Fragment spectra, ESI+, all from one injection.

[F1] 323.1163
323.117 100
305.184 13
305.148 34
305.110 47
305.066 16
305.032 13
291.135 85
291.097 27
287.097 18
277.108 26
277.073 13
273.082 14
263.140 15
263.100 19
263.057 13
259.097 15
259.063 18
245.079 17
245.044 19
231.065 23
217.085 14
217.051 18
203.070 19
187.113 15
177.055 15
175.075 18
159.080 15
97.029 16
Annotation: Mass differences fit 2 H2O to 287.097. No formula scored well. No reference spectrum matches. Retention time: 2.9 min.

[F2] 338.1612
338.160 100 C17H24NO6+ precursor
321.140 1
321.102 1
320.187 1
320.150 9 C17H22NO5+ (H2O lost)
320.114 1
306.134 1 C16H20NO5+ (CH4O lost)
306.099 1
303.089 1
303.051 1
302.140 1 C17H20NO4+ (2 H2O lost)
292.154 1 C16H22NO4+ (CH2O2 lost)
278.104 1 C14H16NO5+ (C3H8O lost)
274.110 1 C15H16NO4+ (C2H8O2 lost)
260.093 1 C14H14NO4+ (C3H10O2 lost)
232.098 1 C13H14NO3+
220.097 1 C12H14NO3+
210.076 11 C10H12NO4+
192.066 12 C10H10NO3+
185.099 1
174.055 1 C10H8NO2+
164.071 2 C9H10NO2+
136.076 1 C8H10NO+
101.060 1 C5H9O2+
99.044 1 C5H7O2+
97.066 2 C6H9O+
87.081 2 C5H11O+
87.045 2 C4H7O2+
Annotation: Ion formula probably C17H24NO6+. This scan alone may not settle the call. (p = 0.62). Retention time: 3.0 min.

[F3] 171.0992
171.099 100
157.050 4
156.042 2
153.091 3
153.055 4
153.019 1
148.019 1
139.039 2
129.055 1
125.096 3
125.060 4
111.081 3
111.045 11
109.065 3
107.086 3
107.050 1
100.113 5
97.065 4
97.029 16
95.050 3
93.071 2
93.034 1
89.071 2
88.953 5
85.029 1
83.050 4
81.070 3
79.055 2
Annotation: No formula scored well. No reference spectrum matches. Retention time: 2.8 min.

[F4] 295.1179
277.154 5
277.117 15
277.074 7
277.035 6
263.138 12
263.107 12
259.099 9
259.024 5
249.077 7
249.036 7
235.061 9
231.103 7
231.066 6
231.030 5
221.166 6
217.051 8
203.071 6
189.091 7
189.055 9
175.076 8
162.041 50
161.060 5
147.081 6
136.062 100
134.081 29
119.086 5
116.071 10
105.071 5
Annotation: The ion is C15H19O6+. This scan alone may not settle the call. Some main peaks are unassigned, so the spectrum may be mixed. Retention time: 2.8 min.

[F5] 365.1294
365.127 100 C18H22ClN2O4+ precursor
347.161 37
347.119 34 C18H20ClN2O3+ (H2O lost)
347.080 15
333.145 41
333.108 29
329.141 10
329.107 17 C18H18ClN2O2+ (2 H2O lost)
321.182 14
315.098 16
305.148 66 C16H21N2O4+ (C2HCl lost)
305.113 18
291.097 14
289.154 18 C16H21N2O3+ (C2HClO lost)
287.059 13 C15H12ClN2O2+ (C3H10O2 lost)
273.087 12 C14H13N2O4+ (C4H9Cl lost)
259.062 11
245.044 12 C10H12ClNO4+•
237.154 16 C17H19N+•
236.137 12
227.107 13
213.092 12 C14H13O2+
196.062 13 C9H10NO4+
182.045 15 C8H8NO4+
164.071 11 C9H10NO2+
150.056 11 C8H8NO2+
137.060 14 C8H9O2+
95.050 11 C6H7O+
Annotation: Ion formula probably C18H22ClN2O4+. This scan alone may not settle the call. (p = 0.68). Retention time: 3.0 min.
Chance of each structure for C18H21ClN2O4 [M+H]+: COCC1CCCN1C(=O)c1onc(-c2ccc(Cl)cc2)c1C(C)O, p=0.24 | COCC1CCCN1C(=O)c1c(-c2ccc(Cl)cc2)noc1C(C)O, p=0.18 | not listed, p=0.58

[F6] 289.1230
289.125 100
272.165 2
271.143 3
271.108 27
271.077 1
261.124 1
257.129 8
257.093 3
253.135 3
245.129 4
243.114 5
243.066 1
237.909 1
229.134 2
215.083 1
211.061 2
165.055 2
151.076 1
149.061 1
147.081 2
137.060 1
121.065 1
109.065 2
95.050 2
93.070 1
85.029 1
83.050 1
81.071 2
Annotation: By mass alone: 93.070 C7H9+, 81.071 C6H9+. No formula scored well. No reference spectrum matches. Retention time: 2.9 min.

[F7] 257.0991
257.101 100 C10H18NaO6+ precursor
239.090 11 C10H16NaO5+ (H2O lost)
229.061 43
221.119 5
221.082 9
207.067 7
197.111 9
197.082 5 C10H13O4+ (H5NaO2 lost)
197.045 6
193.123 5
193.086 13
179.108 8
179.070 17 C10H11O3+ (H7NaO3 lost)
165.092 8 C10H13O2+ (H5NaO4 lost)
165.056 8 C9H9O3+ (CH9NaO3 lost)
161.096 9
153.056 6 C8H9O3+
151.076 9 C9H11O2+
139.039 5 C7H7O3+
137.061 8 C8H9O2+
125.060 8 C7H9O2+
123.081 6 C8H11O+
123.045 5 C7H7O2+
111.045 5 C6H7O2+
109.066 6 C7H9O+
97.066 5 C6H9O+
95.050 7 C6H7O+
83.050 6 C5H7O+
Annotation: Ion formula probably C10H18NaO6+. This ion alone may not settle the call. (p = 0.75). Retention time: 2.9 min.

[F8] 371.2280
371.227 4 C16H35O9+ precursor
353.122 4
177.112 10 C8H17O4+
133.086 59 C6H13O3+
89.060 100 C4H9O2+
87.045 5 C4H7O2+
Annotation: [M+H]+ of C16H34O9, probably Octaethylene glycol, OCCOCCOCCOCCOCCOCCOCCOCCO. Class: Organooxygen compounds. (p = 0.88). Retention time: 2.9 min.
Chance of each structure for C16H34O9 [M+H]+: Octaethylene glycol, OCCOCCOCCOCCOCCOCCOCCOCCO, p=0.88 | not listed, p=0.12

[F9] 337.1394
337.139 100 C16H21N2O6+ precursor
319.167 6
319.129 16 C16H19N2O5+ (H2O lost)
319.086 8
305.149 8
305.114 47 C15H17N2O5+ (CH4O lost)
301.118 8 C16H17N2O4+ (2 H2O lost)
301.074 4
292.155 4
291.133 4 C15H19N2O4+ (CH2O2 lost)
287.139 6
287.103 29 C15H15N2O4+ (CH6O2 lost)
277.119 7 C14H17N2O4+ (C2H4O2 lost)
275.140 4 C15H19N2O3+ (CH2O3 lost)
273.085 7
259.025 4
217.100 4
203.070 4 C12H11O3+
189.092 4 C12H13O2+
182.082 5 C9H12NO3+
168.066 16 C8H10NO3+
152.071 5 C8H10NO2+
146.061 8 C9H8NO+
138.055 4 C7H8NO2+
124.076 4 C7H10NO+
122.061 9 C7H8NO+
110.061 4 C6H8NO+
97.066 5 C6H9O+
Annotation: C16H21N2O6+; most likely C16H20N2O6 as [M+H]+. No structure assigned. (p = 0.78). Retention time: 2.8 min.

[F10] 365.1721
365.171 100 C18H25N2O6+ precursor
347.270 15
347.160 64 C18H23N2O5+ (H2O lost)
347.122 11
347.083 4
333.146 9 C17H21N2O5+ (CH4O lost)
333.108 13
320.257 3
319.164 3 C17H23N2O4+ (CH2O2 lost)
319.124 3
315.134 16 C17H19N2O4+ (CH6O2 lost)
315.097 8
305.110 5
289.155 3 C16H21N2O3+ (C2H4O3 lost)
287.139 6 C16H19N2O3+ (C2H6O3 lost)
287.100 3
274.131 4 C12H20NO6+ (C6H5N lost)
273.123 6 C15H17N2O3+ (C3H8O3 lost)
255.111 3
146.060 12 C9H8NO+
Annotation: The ion is C18H25N2O6+. This scan alone may not settle the call. (p = 0.94). Retention time: 2.9 min.

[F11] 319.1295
319.129 100 C16H19N2O5+ precursor
301.153 5
301.119 71 C16H17N2O4+ (H2O lost)
301.081 20
301.037 4
287.135 5
287.103 34 C15H15N2O4+ (CH4O lost)
283.108 9 C16H15N2O3+ (2 H2O lost)
275.103 32 C14H15N2O4+ (C2H4O lost)
273.123 9 C15H17N2O3+ (CH2O2 lost)
270.099 4
269.093 6 C15H13N2O3+ (CH6O2 lost)
257.129 8 C15H17N2O2+ (CH2O3 lost)
257.093 7 C14H13N2O3+ (C2H6O2 lost)
255.113 4 C15H15N2O2+ (CH2O2 + H2O lost)
245.093 18 C13H13N2O3+ (C3H6O2 lost)
241.097 4 C14H13N2O2+ (C2H6O3 lost)
185.072 8 C11H9N2O+
182.083 8 C9H12NO3+
142.086 5 C7H12NO2+
140.071 6 C7H10NO2+
136.040 4 C7H6NO2+
125.060 5 C7H9O2+
111.045 5 C6H7O2+
109.066 4 C7H9O+
97.066 5 C6H9O+
95.050 6 C6H7O+
85.029 10 C4H5O2+
Annotation: Ion formula probably C16H19N2O5+. This scan alone may not settle the call. (p = 0.85). Retention time: 2.9 min.

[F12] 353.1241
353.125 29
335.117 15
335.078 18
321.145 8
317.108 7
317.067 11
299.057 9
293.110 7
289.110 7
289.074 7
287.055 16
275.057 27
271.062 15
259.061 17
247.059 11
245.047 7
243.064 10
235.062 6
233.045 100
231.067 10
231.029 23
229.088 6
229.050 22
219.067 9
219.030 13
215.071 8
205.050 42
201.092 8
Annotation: Reads as metal adduct ion. (p = 0.61). Retention time: 3.0 min.

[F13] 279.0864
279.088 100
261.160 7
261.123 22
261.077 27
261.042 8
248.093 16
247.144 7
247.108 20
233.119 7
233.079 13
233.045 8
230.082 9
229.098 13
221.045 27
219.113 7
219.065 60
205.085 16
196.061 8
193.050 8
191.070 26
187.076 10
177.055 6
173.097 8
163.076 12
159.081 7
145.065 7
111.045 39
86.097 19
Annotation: Probably not a sample metabolite as such: calcium adduct ion, CaC11H20O4Na+. (p = 0.58). Retention time: 2.9 min.

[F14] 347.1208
347.124 96 C17H19N2O6+ precursor
329.148 7
329.114 100 C17H17N2O5+ (H2O lost)
315.134 17
315.097 14 C16H15N2O5+ (CH4O lost)
312.117 9
311.104 8 C17H15N2O4+ (2 H2O lost)
301.113 4
297.089 16 C16H13N2O4+ (CH6O2 lost)
294.105 8
287.140 7
287.103 13 C15H15N2O4+ (C2H4O2 lost)
287.053 4
279.077 9 C16H11N2O3+ (CH8O3 lost)
273.089 5 C14H13N2O4+ (C3H6O2 lost)
269.092 21 C15H13N2O3+ (C2H6O3 lost)
255.114 7 C15H15N2O2+ (C2H4O4 lost)
255.076 19 C14H11N2O3+ (C3H8O3 lost)
243.078 5 C13H11N2O3+
227.082 5 C13H11N2O2+
178.050 7 C9H8NO3+
177.092 4 C11H13O2+
171.029 5 C7H7O5+
153.018 4 C7H5O4+
137.061 4 C8H9O2+
125.060 5 C7H9O2+
111.045 4 C6H7O2+
85.029 5 C4H5O2+
Annotation: Ion formula probably C17H19N2O6+. (p = 0.71). Retention time: 2.9 min.

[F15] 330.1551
313.129 46 C15H21O7+ (NH3 lost)
313.092 23
295.155 18
295.118 100 C15H19O6+ (H2O + NH3 lost)
295.082 56
281.067 19
277.144 28
277.108 60 C15H17O5+ (2 H2O + NH3 lost)
267.123 37 C14H19O5+ (CH5NO2 lost)
267.088 28 C13H15O6+ (C2H9NO lost)
249.113 53 C14H17O4+ (CH7NO3 lost)
249.077 20 C13H13O5+ (C2H11NO2 lost)
235.097 27 C13H15O4+ (C2H9NO3 lost)
235.060 31 C12H11O5+ (C3H13NO2 lost)
231.102 34 C14H15O3+ (CH9NO4 lost)
217.087 20 C13H13O3+
216.124 23 C10H18NO4+
207.102 25 C12H15O3+
207.066 20
203.107 23 C13H15O2+
198.113 28 C10H16NO3+
189.091 24 C12H13O2+
179.107 21 C11H15O2+
175.076 18 C11H11O2+
161.096 22 C11H13O+
117.055 39 C5H9O3+
99.045 37 C5H7O2+
86.061 19
Annotation: Ion formula probably C15H24NO7+. This scan alone may not settle the call. (p = 0.83). Retention time: 3.0 min.

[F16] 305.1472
305.150 100 C16H21N2O4+ precursor
287.139 56 C16H19N2O3+ (H2O lost)
287.103 6
287.056 2
273.125 3 C15H17N2O3+ (CH4O lost)
273.088 3
261.123 2 C14H17N2O3+ (C2H4O lost)
259.145 5 C15H19N2O2+ (CH2O2 lost)
245.128 3 C14H17N2O2+ (C2H4O2 lost)
245.091 2 C13H13N2O3+ (C3H8O lost)
132.102 2 C6H14NO2+
Annotation: Ion formula probably C16H21N2O4+. This scan alone may not settle the call. (p = 0.66). Retention time: 3.0 min.

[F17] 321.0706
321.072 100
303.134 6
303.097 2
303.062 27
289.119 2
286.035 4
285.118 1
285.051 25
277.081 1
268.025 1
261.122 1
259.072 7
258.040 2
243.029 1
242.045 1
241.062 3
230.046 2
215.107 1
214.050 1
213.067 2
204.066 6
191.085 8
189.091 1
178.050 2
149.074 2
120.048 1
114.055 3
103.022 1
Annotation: Mass differences fit H2O to 303.062, H2O + NH3 to 286.035, 2 H2O to 285.051. Ranked ion formulas (unconfirmed): C15H14FN2O3S+, score 0.62; C14H13N2O7+, score 0.34. If right, neutral C15H13FN2O3S, [M+H]+. Under C15H14FN2O3S+: assigned ions: 303.062 C15H12FN2O2S+, 286.035 C15H9FNO2S+, 285.051 C15H10FN2OS+, 277.081 C14H14FN2OS+, 268.025 C15H7FNOS+, 259.072 C14H12FN2S+, 258.040 C14H9FNOS+, 243.029 C14H8FOS+, 242.045 C14H9FNS+, 241.062 C13H9N2O3+, 230.046 C13H9FNS+, 214.050 C12H8NO3+, 204.066 C11H10NO3+, 189.091 C12H13O2+, 178.050 C9H8NO3+, 114.055 C5H8NO2+, 103.022 C4H7OS+. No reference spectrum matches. Retention time: 3.0 min.

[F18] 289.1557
289.155 28 C16H21N2O3+ precursor
271.108 8
271.061 14
257.129 100 C15H17N2O2+ (CH4O lost)
245.045 19
243.066 7
229.134 12 C14H17N2O+ (C2H4O2 lost)
214.110 4
163.039 29 C9H7O3+
135.044 7 C8H7O2+
127.039 7 C6H7O3+
Annotation: C16H21N2O3+; most likely C16H20N2O3 as [M+H]+. No structure assigned. (p = 0.79). Retention time: 2.8 min.
Chance of each structure for C16H20N2O3 [M+H]+: COC(=O)c1ccc(C)cc1C1=NC(C)(C(C)C)C(=O)N1, p=0.29 | Rollipyrrole, C=CC1=C(C)C(=O)NC1(C=C1NC(=O)C(CC)=C1C)OC, p=0.05 | Imazamethabenz methyl (meta), COC(=O)c1cc(C)ccc1C1=NC(C)(C(C)C)C(=O)N1, p=0.04 | CCC1=C(C)C(=O)NC1=Cc1[nH]c(C)c(C(=O)OC)c1C, p=0.04 | not listed, p=0.58

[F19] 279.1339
279.134 86 C14H19N2O4+ precursor
261.123 24 C14H17N2O3+ (H2O lost)
261.080 9
261.041 7
247.145 10
247.108 100 C13H15N2O3+ (CH4O lost)
243.066 5
237.088 5 C11H13N2O4+ (C3H6 lost)
234.113 4 C13H16NO3+ (CH3NO lost)
233.118 9
233.082 8 C13H13O4+ (CH6N2 lost)
233.046 4
229.098 90 C13H13N2O2+ (CH6O2 lost)
219.065 11 C12H11O4+ (C2H8N2 lost)
215.107 7
205.049 5 C11H9O4+ (C3H10N2 lost)
203.118 8 C12H15N2O+ (C2H4O3 lost)
201.091 6 C13H13O2+ (CH6N2O2 lost)
191.071 6 C11H11O3+ (C3H8N2O lost)
187.112 5 C13H15O+ (CH4N2O3 lost)
187.076 6 C12H11O2+ (C2H8N2O2 lost)
177.091 6 C11H13O2+
173.096 8 C12H13O+
159.080 5 C11H11O+
147.081 4 C10H11O+
145.102 6 C11H13+
133.065 5 C9H9O+
111.045 5 C6H7O2+
Annotation: The ion is C14H19N2O4+. This scan alone may not settle the call. (p = 0.91). Retention time: 2.9 min.

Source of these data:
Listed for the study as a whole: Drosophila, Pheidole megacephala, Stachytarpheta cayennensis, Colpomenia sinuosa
Mass spectrometer: Q Exactive
Preparation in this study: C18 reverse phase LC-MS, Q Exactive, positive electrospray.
Latitude and longitude as deposited: 21.62 N, 158.01 W
Method: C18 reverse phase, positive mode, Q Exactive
Material: seawater dissolved organic matter
Extract: methanol (100%)
Data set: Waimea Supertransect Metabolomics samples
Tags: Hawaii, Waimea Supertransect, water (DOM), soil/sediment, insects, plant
